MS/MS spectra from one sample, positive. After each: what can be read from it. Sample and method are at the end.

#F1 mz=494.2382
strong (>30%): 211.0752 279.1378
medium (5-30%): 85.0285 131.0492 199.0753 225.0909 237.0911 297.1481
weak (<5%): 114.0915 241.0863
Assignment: Likely formula C25H32O9 ([M+NH4]+, ion C25H36NO9+). Some main peaks are unassigned, so the spectrum may be mixed. RT = 165 s

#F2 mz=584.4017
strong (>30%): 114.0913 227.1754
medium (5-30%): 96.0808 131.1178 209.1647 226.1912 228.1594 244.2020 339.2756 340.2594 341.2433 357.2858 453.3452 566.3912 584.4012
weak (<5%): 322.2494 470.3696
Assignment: Likely formula C29H53N5O7 ([M+H]+, ion C29H54N5O7+). Estimated probability 0.88. RT = 170 s.
Chance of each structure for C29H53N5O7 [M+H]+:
  NC(=O)CCCCCNC(=O)CCCCCNC(=O)CCCCCNC(=O)CCCCCNC(=O)CCCC(=O)O (in silico), p=0.19
  not listed, p=0.81
Peak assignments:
  96.0808 = C6H10N+
  114.0913 = C6H12NO+
  131.1178 = C6H15N2O+
  209.1647 = C12H21N2O+
  226.1912 = C12H24N3O+
  227.1754 = C12H23N2O2+
  228.1594 = C12H22NO3+
  244.2020 = C12H26N3O2+
  322.2494 = C18H32N3O2+
  339.2756 = C18H35N4O2+
  340.2594 = C18H34N3O3+
  341.2433 = C18H33N2O4+
  357.2858 = C18H37N4O3+
  470.3696 = C24H48N5O4+
  566.3912 = C29H52N5O6+ (H2O lost)
  584.4012 = precursor

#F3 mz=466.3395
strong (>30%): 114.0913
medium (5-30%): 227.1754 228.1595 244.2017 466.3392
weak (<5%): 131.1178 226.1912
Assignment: Tentative composition C24H44N5O4+. This ion alone may not settle the call. Estimated probability 0.73. RT = 172 s.
Peak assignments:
  114.0913 = C6H12NO+
  131.1178 = C6H15N2O+
  226.1912 = C12H24N3O+
  227.1754 = C12H23N2O2+
  228.1595 = C12H22NO3+
  244.2017 = C12H26N3O2+
  466.3392 = precursor

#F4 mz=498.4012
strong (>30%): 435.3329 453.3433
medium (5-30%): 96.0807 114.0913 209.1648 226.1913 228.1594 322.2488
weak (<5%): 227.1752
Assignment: Mass differences fit C2H7N to 453.3433. Fragments with one fitting formula: 114.0913 C6H12NO+, 96.0807 C6H10N+. RT = 167 s

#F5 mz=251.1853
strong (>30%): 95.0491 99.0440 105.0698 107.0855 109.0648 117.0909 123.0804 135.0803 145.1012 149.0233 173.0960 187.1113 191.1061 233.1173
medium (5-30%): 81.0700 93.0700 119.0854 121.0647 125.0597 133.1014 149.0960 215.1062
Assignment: Likely formula C12H26O5 ([M+H]+, ion C12H27O5+). Likely class: Organooxygen compounds. This scan alone may not settle the call. Estimated probability 0.92. RT = 169 s.
Chance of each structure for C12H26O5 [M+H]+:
  2,2'-(Oxydimethanediyl)bis(2-ethylpropane-1,3-diol), CCC(CO)(CO)COCC(CC)(CO)CO, p=0.06
  CCC(CO)(COCC(C)O)COCC(C)O (in silico), p=0.05
  not listed, p=0.89
Peak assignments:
  81.0700 = C6H9+
  93.0700 = C7H9+
  95.0491 = C6H7O+
  99.0440 = C5H7O2+
  105.0698 = C8H9+
  107.0855 = C8H11+
  109.0648 = C7H9O+
  117.0909 = C6H13O2+
  119.0854 = C9H11+
  121.0647 = C8H9O+
  123.0804 = C8H11O+
  125.0597 = C7H9O2+
  133.1014 = C10H13+
  135.0803 = C9H11O+
  149.0960 = C10H13O+

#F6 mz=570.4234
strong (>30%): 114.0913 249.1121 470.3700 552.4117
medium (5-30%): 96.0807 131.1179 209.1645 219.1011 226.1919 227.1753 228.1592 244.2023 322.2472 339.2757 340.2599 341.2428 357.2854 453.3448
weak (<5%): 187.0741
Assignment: Mass differences fit H2O to 552.4117. Candidate ion formulas, none certain: C29H56N5O6+ (score 0.56, explains 100%). The first would be C29H55N5O6 as [M+H]+. Assuming C29H56N5O6+: main product ions: 552.4117 C29H54N5O5+, 470.3700 C24H48N5O4+, 357.2854 C18H37N4O3+, 341.2428 C18H33N2O4+, 340.2599 C18H34N3O3+, 339.2757 C18H35N4O2+, 249.1121 C14H17O4+, 244.2023 C12H26N3O2+, 228.1592 C12H22NO3+, 227.1753 C12H23N2O2+, 226.1919 C12H24N3O+, 219.1011 C13H15O3+, 209.1645 C12H21N2O+, 131.1179 C6H15N2O+, 114.0913 C6H12NO+, 96.0807 C6H10N+. RT = 170 s

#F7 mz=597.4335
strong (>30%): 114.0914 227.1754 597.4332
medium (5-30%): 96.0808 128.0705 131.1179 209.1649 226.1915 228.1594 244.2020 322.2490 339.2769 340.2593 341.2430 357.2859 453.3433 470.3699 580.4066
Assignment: Likely formula C30H56N6O6 ([M+H]+, ion C30H57N6O6+). Estimated probability 0.88. RT = 165 s.
Chance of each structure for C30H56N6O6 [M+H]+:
  NC(=O)CCCCCNC(=O)CCCCCNC(=O)CCCCCNC(=O)CCCCCNC(=O)CCCCC(N)=O (in silico), p=0.19
  not listed, p=0.81
Peak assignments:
  96.0808 = C6H10N+
  114.0914 = C6H12NO+
  128.0705 = C6H10NO2+
  131.1179 = C6H15N2O+
  209.1649 = C12H21N2O+
  226.1915 = C12H24N3O+
  227.1754 = C12H23N2O2+
  228.1594 = C12H22NO3+
  244.2020 = C12H26N3O2+
  322.2490 = C18H32N3O2+
  340.2593 = C18H34N3O3+
  341.2430 = C18H33N2O4+
  357.2859 = C18H37N4O3+
  453.3433 = C24H45N4O4+
  470.3699 = C24H48N5O4+
  580.4066 = C30H54N5O6+ (NH3 lost)
  597.4332 = precursor

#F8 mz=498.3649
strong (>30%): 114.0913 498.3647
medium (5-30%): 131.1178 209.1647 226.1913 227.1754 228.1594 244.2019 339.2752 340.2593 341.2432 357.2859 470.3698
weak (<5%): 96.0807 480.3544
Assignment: Likely formula C25H47N5O5 ([M+H]+, ion C25H48N5O5+). Estimated probability 0.86. RT = 163 s.
Chance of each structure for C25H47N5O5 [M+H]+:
  NC(=O)CCCCCNC(=O)CCCCCNC(=O)CCCCCNC(=O)CCCCCNC=O (in silico), p=0.18
  not listed, p=0.82
Peak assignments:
  96.0807 = C6H10N+
  114.0913 = C6H12NO+
  131.1178 = C6H15N2O+
  209.1647 = C12H21N2O+
  226.1913 = C12H24N3O+
  227.1754 = C12H23N2O2+
  228.1594 = C12H22NO3+
  244.2019 = C12H26N3O2+
  339.2752 = C18H35N4O2+
  340.2593 = C18H34N3O3+
  341.2432 = C18H33N2O4+
  357.2859 = C18H37N4O3+
  470.3698 = C24H48N5O4+ (CO lost)
  480.3544 = C25H46N5O4+ (H2O lost)
  498.3647 = precursor

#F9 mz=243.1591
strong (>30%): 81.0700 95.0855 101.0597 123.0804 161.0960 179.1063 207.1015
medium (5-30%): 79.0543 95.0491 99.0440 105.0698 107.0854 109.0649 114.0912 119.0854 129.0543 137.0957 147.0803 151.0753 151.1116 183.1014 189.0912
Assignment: Likely formula C13H22O4 ([M+H]+, ion C13H23O4+). Estimated probability 0.86. RT = 172 s.
Peak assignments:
  79.0543 = C6H7+
  81.0700 = C6H9+
  95.0491 = C6H7O+
  95.0855 = C7H11+
  99.0440 = C5H7O2+
  101.0597 = C5H9O2+
  105.0698 = C8H9+
  107.0854 = C8H11+
  109.0649 = C7H9O+
  119.0854 = C9H11+
  123.0804 = C8H11O+
  129.0543 = C6H9O3+
  137.0957 = C9H13O+
  147.0803 = C10H11O+ (C3H12O3 lost)
  151.1116 = C10H15O+ (C3H8O3 lost)
  161.0960 = C11H13O+ (C2H10O3 lost)
  179.1063 = C11H15O2+ (C2H8O2 lost)
  183.1014 = C10H15O3+ (C3H8O lost)

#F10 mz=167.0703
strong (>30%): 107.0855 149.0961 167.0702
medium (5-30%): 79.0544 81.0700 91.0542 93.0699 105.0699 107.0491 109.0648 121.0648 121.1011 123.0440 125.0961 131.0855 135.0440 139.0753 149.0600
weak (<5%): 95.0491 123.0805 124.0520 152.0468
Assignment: Likely formula C9H10O3 ([M+H]+, ion C9H11O3+). Estimated probability 0.84. RT = 171 s.
Peak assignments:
  79.0544 = C6H7+ (C3H4O3 lost)
  81.0700 = C6H9+ (C3H2O3 lost)
  91.0542 = C7H7+ (C2H4O3 lost)
  93.0699 = C7H9+ (C2H2O3 lost)
  95.0491 = C6H7O+ (C3H4O2 lost)
  105.0699 = C8H9+ (CH2O3 lost)
  107.0491 = C7H7O+ (C2H4O2 lost)
  109.0648 = C7H9O+ (C2H2O2 lost)
  121.0648 = C8H9O+ (CH2O2 lost)
  123.0440 = C7H7O2+ (C2H4O lost)
  123.0805 = C8H11O+ (CO2 lost)
  135.0440 = C8H7O2+ (CH4O lost)
  139.0753 = C8H11O2+ (CO lost)
  149.0600 = C9H9O2+ (H2O lost)
  167.0702 = precursor

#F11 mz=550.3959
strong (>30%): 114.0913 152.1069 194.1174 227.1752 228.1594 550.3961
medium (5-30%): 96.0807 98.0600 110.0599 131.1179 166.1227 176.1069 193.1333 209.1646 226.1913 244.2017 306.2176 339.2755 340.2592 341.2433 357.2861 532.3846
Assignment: Likely formula C29H51N5O5 ([M+H]+, ion C29H52N5O5+). Estimated probability 0.82. RT = 172 s.
Peak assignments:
  96.0807 = C6H10N+
  98.0600 = C5H8NO+
  110.0599 = C6H8NO+
  114.0913 = C6H12NO+
  131.1179 = C6H15N2O+
  152.1069 = C9H14NO+
  166.1227 = C10H16NO+
  176.1069 = C11H14NO+
  193.1333 = C11H17N2O+
  194.1174 = C11H16NO2+
  209.1646 = C12H21N2O+
  226.1913 = C12H24N3O+
  227.1752 = C12H23N2O2+
  228.1594 = C12H22NO3+
  244.2017 = C12H26N3O2+
  306.2176 = C17H28N3O2+
  339.2755 = C18H35N4O2+
  340.2592 = C18H34N3O3+
  341.2433 = C18H33N2O4+
  357.2861 = C18H37N4O3+
  532.3846 = C29H50N5O4+ (H2O lost)
  550.3961 = precursor

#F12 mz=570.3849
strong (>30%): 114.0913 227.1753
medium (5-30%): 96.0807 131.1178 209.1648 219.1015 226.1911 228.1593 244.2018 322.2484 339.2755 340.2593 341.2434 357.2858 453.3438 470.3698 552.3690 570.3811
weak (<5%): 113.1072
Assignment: Likely formula C28H51N5O7 ([M+H]+, ion C28H52N5O7+). Estimated probability 0.82. RT = 166 s.
Chance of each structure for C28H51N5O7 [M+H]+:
  NC(=O)CCCCCNC(=O)CCCCCNC(=O)CCCCCNC(=O)CCCCCNC(=O)CCC(=O)O (in silico), p=0.10
  not listed, p=0.90
Peak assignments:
  96.0807 = C6H10N+
  113.1072 = C6H13N2+
  114.0913 = C6H12NO+
  131.1178 = C6H15N2O+
  209.1648 = C12H21N2O+
  219.1015 = C13H15O3+
  226.1911 = C12H24N3O+
  227.1753 = C12H23N2O2+
  228.1593 = C12H22NO3+
  244.2018 = C12H26N3O2+
  322.2484 = C18H32N3O2+
  339.2755 = C18H35N4O2+
  340.2593 = C18H34N3O3+
  341.2434 = C18H33N2O4+
  357.2858 = C18H37N4O3+
  453.3438 = C24H45N4O4+
  470.3698 = C24H48N5O4+
  570.3811 = precursor

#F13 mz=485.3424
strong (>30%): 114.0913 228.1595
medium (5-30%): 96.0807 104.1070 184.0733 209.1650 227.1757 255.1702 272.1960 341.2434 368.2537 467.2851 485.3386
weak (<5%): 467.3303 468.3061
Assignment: Fragments with one fitting formula: 114.0913 C6H12NO+, 104.1070 C5H14NO+, 96.0807 C6H10N+. RT = 169 s

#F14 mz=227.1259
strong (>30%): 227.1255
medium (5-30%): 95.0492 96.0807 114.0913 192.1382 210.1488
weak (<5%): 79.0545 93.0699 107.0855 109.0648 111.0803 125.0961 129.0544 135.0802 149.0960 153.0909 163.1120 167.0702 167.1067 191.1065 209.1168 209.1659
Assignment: Tentative composition C10H20NaO4+. This spectrum alone may not be enough to confirm it. RT = 162 s

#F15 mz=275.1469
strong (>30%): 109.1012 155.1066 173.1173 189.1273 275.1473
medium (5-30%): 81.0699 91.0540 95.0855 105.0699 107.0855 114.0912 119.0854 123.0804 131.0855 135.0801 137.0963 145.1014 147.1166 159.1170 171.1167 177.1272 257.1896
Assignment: Fragments with one fitting formula: 171.1167 C13H15+, 159.1170 C12H15+, 155.1066 C9H15O2+, 147.1166 C11H15+, 145.1014 C11H13+, 137.0963 C9H13O+, 135.0801 C9H11O+, 131.0855 C10H11+, 123.0804 C8H11O+, 119.0854 C9H11+, 114.0912 C6H12NO+, 109.1012 C8H13+, 107.0855 C8H11+, 105.0699 C8H9+, 95.0855 C7H11+, 91.0540 C7H7+, 81.0699 C6H9+. RT = 162 s

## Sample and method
Species named by the depositors: Homo sapiens
Instrument: Q Exactive
Study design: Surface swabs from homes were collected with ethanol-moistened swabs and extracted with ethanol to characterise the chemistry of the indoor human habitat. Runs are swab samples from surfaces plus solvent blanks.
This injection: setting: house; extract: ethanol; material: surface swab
Data set: Homechem LCMS data
Tags: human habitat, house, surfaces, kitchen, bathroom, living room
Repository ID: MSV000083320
